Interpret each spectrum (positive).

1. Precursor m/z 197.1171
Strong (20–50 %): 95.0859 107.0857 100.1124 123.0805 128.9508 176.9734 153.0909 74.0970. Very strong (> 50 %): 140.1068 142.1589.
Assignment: Likely formula C11H16O3 ([M+H]+, ion C11H17O3+). Estimated probability 0.84. Eluted at 2.2 min.
Peak formulas, by exact mass: 95.0859: C7H11+ loss of C4H6O3; 107.0857: C8H11+ loss of C3H6O3; 153.0909: C9H13O2+ loss of C2H4O

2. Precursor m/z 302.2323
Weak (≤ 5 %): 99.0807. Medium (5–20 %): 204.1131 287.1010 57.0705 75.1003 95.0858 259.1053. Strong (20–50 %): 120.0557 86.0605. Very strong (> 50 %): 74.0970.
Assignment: Ion formula probably C16H32NO4+. Estimated probability 0.79. Eluted at 2.2 min.
Peak formulas, by exact mass: 57.0705: C4H9+; 95.0858: C7H11+; 99.0807: C6H11O+

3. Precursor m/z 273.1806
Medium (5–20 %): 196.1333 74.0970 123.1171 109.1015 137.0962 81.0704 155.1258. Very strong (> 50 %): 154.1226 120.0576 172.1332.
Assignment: Ion formula probably C13H25N2O4+. Estimated probability 0.56. Eluted at 2.2 min.
Peak formulas, by exact mass: 74.0970: C4H12N+ loss of C9H13NO4; 81.0704: C6H9+ loss of C7H16N2O4; 109.1015: C8H13+ loss of C5H12N2O4; 120.0576: C8H8O+•; 123.1171: C9H15+ loss of C4H10N2O4; 137.0962: C9H13O+ loss of C4H12N2O3; 154.1226: C9H16NO+ loss of C4H9NO3; 172.1332: C9H18NO2+ loss of C4H7NO2; 196.1333: C11H18NO2+ loss of C2H7NO2

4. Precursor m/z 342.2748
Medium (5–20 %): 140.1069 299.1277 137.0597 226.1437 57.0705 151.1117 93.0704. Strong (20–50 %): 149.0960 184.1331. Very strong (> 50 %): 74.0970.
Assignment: Ranked ion formulas (unconfirmed): C18H36N3O3+ (score 0.58, explains 79%). Top candidate: [M+H]+ of C18H35N3O3. Under C18H36N3O3+: fragment formulas: 226.1437 C12H20NO3+, 184.1331 C10H18NO2+, 151.1117 C10H15O+, 140.1069 C8H14NO+, 137.0597 C8H9O2+, 93.0704 C7H9+, 74.0970 C4H12N+, 57.0705 C4H9+. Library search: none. Eluted at 2.2 min.

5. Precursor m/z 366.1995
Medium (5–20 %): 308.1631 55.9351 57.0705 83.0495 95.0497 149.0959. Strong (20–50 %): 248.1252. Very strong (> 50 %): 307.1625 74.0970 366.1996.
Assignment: Fragments with one fitting formula: 95.0497 C6H7O+, 83.0495 C5H7O+, 74.0970 C4H12N+. Formula: undetermined. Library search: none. Eluted at 2.2 min.

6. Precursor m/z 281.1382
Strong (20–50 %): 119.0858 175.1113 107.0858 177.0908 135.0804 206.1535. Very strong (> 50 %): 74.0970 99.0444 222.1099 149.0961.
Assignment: Mass differences fit C6H10O5 to 119.0858. Fragments with one fitting formula: 119.0858 C9H11+, 107.0858 C8H11+, 99.0444 C5H7O2+, 74.0970 C4H12N+. Formula: undetermined. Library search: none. Eluted at 2.2 min.

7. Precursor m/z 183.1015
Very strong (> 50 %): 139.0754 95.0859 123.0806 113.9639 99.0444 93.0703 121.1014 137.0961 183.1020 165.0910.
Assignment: Likely formula C10H14O3 ([M+H]+, ion C10H15O3+). Estimated probability 0.78. Eluted at 2.2 min.
Peak formulas, by exact mass: 93.0703: C7H9+ loss of C3H6O3; 95.0859: C7H11+ loss of C3H4O3; 99.0444: C5H7O2+ loss of C5H8O; 137.0961: C9H13O+ loss of CH2O2; 139.0754: C8H11O2+ loss of C2H4O; 165.0910: C10H13O2+ loss of H2O; 183.1020: precursor

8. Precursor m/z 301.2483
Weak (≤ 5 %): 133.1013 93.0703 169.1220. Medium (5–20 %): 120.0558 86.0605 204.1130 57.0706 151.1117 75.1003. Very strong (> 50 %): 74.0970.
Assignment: Ion formula probably C16H33N2O3+. This spectrum alone may not be enough to confirm it. Estimated probability 0.74. Eluted at 2.2 min.
Peak formulas, by exact mass: 57.0706: C4H9+; 74.0970: C4H12N+; 86.0605: C4H8NO+; 93.0703: C7H9+; 151.1117: C10H15O+ loss of C6H18N2O2
Structure candidates for C16H32N2O3 [M+H]+, most likely first: 0.48 Lys-C10:0, CCCCCCCCCC(=O)NC(CCCCN)C(=O)O; 0.52 something else

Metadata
Source given for the study: environmental samples
MS platform: Q Exactive HF
Preparation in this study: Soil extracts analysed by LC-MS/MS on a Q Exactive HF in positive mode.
Method: positive mode LC-MS/MS, Q Exactive HF
Material: forest soil
Setting: forest
Study: Tuebingen Forest Soil Meta-Metabolome
